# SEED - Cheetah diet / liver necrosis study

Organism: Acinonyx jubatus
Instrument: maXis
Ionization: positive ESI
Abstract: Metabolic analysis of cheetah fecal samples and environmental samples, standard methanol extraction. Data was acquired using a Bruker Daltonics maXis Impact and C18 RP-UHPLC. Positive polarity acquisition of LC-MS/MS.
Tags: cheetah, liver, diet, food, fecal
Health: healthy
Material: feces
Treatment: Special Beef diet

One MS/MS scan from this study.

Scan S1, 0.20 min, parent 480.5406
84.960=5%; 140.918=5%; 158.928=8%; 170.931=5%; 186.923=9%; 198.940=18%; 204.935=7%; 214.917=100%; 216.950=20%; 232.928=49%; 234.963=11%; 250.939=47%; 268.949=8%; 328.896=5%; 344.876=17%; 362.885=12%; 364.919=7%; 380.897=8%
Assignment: Likely inorganic or metal-containing ion.
